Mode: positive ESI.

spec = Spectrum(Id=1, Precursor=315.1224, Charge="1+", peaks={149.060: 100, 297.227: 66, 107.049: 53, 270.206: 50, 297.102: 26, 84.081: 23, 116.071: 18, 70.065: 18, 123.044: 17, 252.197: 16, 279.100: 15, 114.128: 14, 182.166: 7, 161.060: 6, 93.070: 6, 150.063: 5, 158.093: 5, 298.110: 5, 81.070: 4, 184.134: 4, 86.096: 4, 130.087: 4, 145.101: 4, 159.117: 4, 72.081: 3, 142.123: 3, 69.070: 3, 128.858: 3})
By mass alone: 123.044 C7H7O2+, 116.071 C5H10NO2+, 114.128 C7H16N+, 107.049 C7H7O+, 93.070 C7H9+, 84.081 C5H10N+, 70.065 C4H8N+. Possible markers: 84.081 (lysine or pipecolate immonium), 70.065 (proline immonium). Formula: undetermined. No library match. tR 3.0 min.

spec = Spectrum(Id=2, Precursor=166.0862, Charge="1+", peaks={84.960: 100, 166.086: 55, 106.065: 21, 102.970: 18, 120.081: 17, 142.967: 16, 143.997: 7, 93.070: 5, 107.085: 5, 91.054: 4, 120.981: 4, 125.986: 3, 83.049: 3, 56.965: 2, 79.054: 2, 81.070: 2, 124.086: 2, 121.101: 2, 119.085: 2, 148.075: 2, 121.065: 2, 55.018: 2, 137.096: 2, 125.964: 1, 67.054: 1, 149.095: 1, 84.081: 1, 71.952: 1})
The ion is C9H12NO2+. Much of the strong signal is not assigned to this ion. tR 3.0 min.

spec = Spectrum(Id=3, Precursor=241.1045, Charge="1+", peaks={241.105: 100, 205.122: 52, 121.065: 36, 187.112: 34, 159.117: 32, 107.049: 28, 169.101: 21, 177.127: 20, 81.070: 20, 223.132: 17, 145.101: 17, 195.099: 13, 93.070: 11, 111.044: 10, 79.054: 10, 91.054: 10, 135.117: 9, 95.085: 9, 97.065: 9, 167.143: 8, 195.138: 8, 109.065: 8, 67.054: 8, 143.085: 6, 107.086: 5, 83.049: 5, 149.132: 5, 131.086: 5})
Ion formula probably C10H18NaO5+. Another ion of the same compound would help confirm this. tR 3.0 min.

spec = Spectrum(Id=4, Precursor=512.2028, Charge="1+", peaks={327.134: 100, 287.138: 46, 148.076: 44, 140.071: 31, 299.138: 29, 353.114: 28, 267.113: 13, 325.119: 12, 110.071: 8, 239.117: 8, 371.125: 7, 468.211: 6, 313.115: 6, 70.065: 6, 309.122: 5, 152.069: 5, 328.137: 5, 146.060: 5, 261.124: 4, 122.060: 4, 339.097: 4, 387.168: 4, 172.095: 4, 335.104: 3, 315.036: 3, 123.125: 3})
Ion formula probably C26H30N3O8+. tR 2.9 min.
Peak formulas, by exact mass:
- m/z 468.211 C25H30N3O6+
- m/z 371.125 C19H19N2O6+
- m/z 353.114 C19H17N2O5+
- m/z 327.134 C18H19N2O4+
- m/z 325.119 C18H17N2O4+
- m/z 309.122 C18H17N2O3+
- m/z 299.138 C17H19N2O3+
- m/z 287.138 C16H19N2O3+
- m/z 267.113 C16H15N2O2+
- m/z 261.124 C14H17N2O3+
- m/z 239.117 C15H15N2O+
- m/z 148.076 C9H10NO+
- m/z 146.060 C9H8NO+
- m/z 140.071 C7H10NO2+
- m/z 122.060 C7H8NO+
- m/z 110.071 C5H8N3+
- m/z 70.065 C4H8N+

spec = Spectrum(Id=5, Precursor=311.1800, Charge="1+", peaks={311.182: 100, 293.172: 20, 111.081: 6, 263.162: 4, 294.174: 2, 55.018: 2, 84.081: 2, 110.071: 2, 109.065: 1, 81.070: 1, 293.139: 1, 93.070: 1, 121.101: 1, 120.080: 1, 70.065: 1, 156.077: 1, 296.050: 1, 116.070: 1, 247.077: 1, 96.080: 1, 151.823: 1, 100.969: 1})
Ranked ion formulas (unconfirmed): C12H27N2O7+ (63% of fragment height). Top candidate: [M+H]+ of C12H26N2O7. Under C12H27N2O7+: main product ions: 293.172 C12H25N2O6+, 121.101 C9H13+, 120.080 C8H10N+, 111.081 C7H11O+, 109.065 C7H9O+, 93.070 C7H9+, 84.081 C5H10N+, 81.070 C6H9+, 55.018 C3H3O+. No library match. tR 3.0 min.

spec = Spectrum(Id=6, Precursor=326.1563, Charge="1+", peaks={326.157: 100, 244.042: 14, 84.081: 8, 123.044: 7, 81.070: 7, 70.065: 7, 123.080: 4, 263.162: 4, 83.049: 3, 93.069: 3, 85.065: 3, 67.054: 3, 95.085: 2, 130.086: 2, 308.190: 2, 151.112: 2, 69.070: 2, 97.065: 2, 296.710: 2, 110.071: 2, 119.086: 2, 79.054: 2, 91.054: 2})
By mass alone: 151.112 C10H15O+, 130.086 C6H12NO2+, 123.080 C8H11O+, 123.044 C7H7O2+, 119.086 C9H11+, 110.071 C5H8N3+, 97.065 C6H9O+, 95.085 C7H11+, 93.069 C7H9+, 91.054 C7H7+, 85.065 C5H9O+, 84.081 C5H10N+, 83.049 C5H7O+, 81.070 C6H9+, 79.054 C6H7+, 70.065 C4H8N+, 69.070 C5H9+, 67.054 C5H7+. Possible markers: 84.081 (lysine or pipecolate immonium), 70.065 (proline immonium). Formula: undetermined. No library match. tR 3.0 min.

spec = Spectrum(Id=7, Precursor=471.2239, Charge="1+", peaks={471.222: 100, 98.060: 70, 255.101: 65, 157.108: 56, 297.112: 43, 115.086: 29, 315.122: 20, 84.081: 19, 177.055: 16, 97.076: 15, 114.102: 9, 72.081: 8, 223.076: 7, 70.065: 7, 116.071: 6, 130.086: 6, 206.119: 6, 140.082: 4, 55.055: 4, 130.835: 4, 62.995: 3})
By mass alone: 157.108 C6H13N4O+, 130.086 C6H12NO2+, 116.071 C5H10NO2+, 115.086 C5H11N2O+, 114.102 C5H12N3+, 98.060 C5H8NO+, 97.076 C5H9N2+, 84.081 C5H10N+, 72.081 C4H10N+, 70.065 C4H8N+, 55.055 C4H7+. Possible markers: 84.081 (lysine or pipecolate immonium). Formula: undetermined. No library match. tR 3.0 min.

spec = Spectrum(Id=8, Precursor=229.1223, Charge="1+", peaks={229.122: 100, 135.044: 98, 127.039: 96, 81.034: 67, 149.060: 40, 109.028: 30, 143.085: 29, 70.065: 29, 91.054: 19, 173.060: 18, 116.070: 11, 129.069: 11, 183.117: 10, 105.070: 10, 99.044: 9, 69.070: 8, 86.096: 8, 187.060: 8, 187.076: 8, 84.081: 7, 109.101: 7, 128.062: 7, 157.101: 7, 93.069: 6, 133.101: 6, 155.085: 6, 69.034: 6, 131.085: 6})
Losses from the precursor: CH2O2 to 183.117, C4H8 to 173.060. By mass alone: 157.101 C12H13+, 155.085 C12H11+, 143.085 C11H11+, 133.101 C10H13+, 131.085 C10H11+, 129.069 C10H9+, 109.101 C8H13+, 109.028 C6H5O2+, 105.070 C8H9+, 99.044 C5H7O2+, 93.069 C7H9+, 91.054 C7H7+, 86.096 C5H12N+, 84.081 C5H10N+, 81.034 C5H5O+, 70.065 C4H8N+, 69.070 C5H9+, 69.034 C4H5O+. Possible markers: 91.054 (benzyl or tropylium), 70.065 (proline immonium). Formula: undetermined. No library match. tR 3.0 min.

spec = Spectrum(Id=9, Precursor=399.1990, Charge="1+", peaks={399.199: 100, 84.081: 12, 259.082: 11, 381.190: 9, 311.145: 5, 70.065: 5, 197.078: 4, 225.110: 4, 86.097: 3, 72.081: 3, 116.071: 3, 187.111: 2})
By mass alone: 116.071 C5H10NO2+, 86.097 C5H12N+, 84.081 C5H10N+, 72.081 C4H10N+, 70.065 C4H8N+. Possible markers: 86.097 (leucine or isoleucine immonium), 84.081 (lysine or pipecolate immonium), 70.065 (proline immonium). Formula: undetermined. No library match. tR 3.0 min.

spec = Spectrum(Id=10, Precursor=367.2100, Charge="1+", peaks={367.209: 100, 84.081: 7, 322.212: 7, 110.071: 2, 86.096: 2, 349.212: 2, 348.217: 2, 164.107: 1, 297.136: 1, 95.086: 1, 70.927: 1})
By mass alone: 164.107 C10H14NO+, 110.071 C5H8N3+, 95.086 C7H11+, 86.096 C5H12N+, 84.081 C5H10N+. Possible markers: 110.071 (histidine immonium), 86.096 (leucine or isoleucine immonium), 84.081 (lysine or pipecolate immonium). Formula: undetermined. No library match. tR 3.0 min.

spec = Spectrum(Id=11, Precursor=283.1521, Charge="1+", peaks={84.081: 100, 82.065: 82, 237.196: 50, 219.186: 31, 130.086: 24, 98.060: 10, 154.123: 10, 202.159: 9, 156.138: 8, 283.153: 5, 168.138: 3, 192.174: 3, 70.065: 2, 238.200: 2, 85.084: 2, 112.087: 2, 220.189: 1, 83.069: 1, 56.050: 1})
By mass alone: 154.123 C9H16NO+, 130.086 C6H12NO2+, 98.060 C5H8NO+, 84.081 C5H10N+, 82.065 C5H8N+. Possible markers: 84.081 (lysine or pipecolate immonium). Formula: undetermined. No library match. tR 3.0 min.

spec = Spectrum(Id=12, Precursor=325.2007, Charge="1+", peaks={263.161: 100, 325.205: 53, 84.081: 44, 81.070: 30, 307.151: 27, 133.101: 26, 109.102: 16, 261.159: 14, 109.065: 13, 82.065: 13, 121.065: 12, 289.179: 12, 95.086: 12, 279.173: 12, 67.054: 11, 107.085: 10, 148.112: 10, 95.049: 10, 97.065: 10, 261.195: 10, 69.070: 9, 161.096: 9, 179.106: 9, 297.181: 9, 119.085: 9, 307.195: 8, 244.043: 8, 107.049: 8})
Losses from the precursor: 2 H2O to 289.179. By mass alone: 148.112 C10H14N+, 133.101 C10H13+, 121.065 C8H9O+, 119.085 C9H11+, 109.102 C8H13+, 109.065 C7H9O+, 107.085 C8H11+, 107.049 C7H7O+, 97.065 C6H9O+, 95.086 C7H11+, 95.049 C6H7O+, 84.081 C5H10N+, 82.065 C5H8N+, 81.070 C6H9+, 69.070 C5H9+, 67.054 C5H7+. Possible markers: 84.081 (lysine or pipecolate immonium). Formula: undetermined. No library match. tR 2.9 min.

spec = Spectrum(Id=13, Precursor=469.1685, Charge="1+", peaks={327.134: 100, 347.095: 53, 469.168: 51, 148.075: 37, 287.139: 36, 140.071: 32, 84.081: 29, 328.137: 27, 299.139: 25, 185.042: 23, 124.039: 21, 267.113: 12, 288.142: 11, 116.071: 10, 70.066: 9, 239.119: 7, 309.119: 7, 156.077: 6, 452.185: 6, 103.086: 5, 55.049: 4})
By mass alone: 156.077 C6H10N3O2+, 140.071 C7H10NO2+, 124.039 C6H6NO2+, 116.071 C5H10NO2+, 84.081 C5H10N+, 70.066 C4H8N+. Possible markers: 84.081 (lysine or pipecolate immonium). Formula: undetermined. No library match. tR 2.9 min.

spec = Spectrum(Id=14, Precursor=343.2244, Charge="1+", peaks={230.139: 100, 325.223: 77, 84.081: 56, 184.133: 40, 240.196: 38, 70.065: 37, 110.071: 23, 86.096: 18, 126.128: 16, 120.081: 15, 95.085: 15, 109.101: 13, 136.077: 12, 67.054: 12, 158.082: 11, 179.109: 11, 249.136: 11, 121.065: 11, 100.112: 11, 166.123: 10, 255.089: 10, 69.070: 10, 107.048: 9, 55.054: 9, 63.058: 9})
By mass alone: 158.082 C7H12NO3+, 126.128 C8H16N+, 121.065 C8H9O+, 120.081 C8H10N+, 110.071 C5H8N3+, 109.101 C8H13+, 100.112 C6H14N+, 95.085 C7H11+, 86.096 C5H12N+, 84.081 C5H10N+, 70.065 C4H8N+, 69.070 C5H9+, 67.054 C5H7+, 55.054 C4H7+. Possible markers: 120.081 (phenylalanine immonium), 110.071 (histidine immonium), 86.096 (leucine or isoleucine immonium). Formula: undetermined. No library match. tR 3.0 min.

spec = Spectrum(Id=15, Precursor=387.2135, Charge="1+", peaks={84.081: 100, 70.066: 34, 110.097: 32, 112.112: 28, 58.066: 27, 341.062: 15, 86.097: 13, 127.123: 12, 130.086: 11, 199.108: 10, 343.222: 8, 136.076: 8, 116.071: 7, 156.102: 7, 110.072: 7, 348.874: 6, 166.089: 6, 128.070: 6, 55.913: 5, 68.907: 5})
By mass alone: 156.102 C8H14NO2+, 136.076 C8H10NO+, 130.086 C6H12NO2+, 128.070 C6H10NO2+, 127.123 C7H15N2+, 116.071 C5H10NO2+, 112.112 C7H14N+, 110.097 C7H12N+, 86.097 C5H12N+, 84.081 C5H10N+, 70.066 C4H8N+, 58.066 C3H8N+. Possible markers: 84.081 (lysine or pipecolate immonium), 70.066 (proline immonium). Formula: undetermined. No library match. tR 3.0 min.

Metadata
Organism or sample type: Mus musculus
MS platform: Q Exactive
This injection: time: post stress; sleep: sleep deprivation; latitude and longitude as deposited: 42.06 N, 87.67 W; strain: C57BL/6N; method: C18 reverse phase, positive mode, Q Exactive; extract: methanol-water (1:1); material: stool; treatment: MV
Title: ONR Primary - Stool
MassIVE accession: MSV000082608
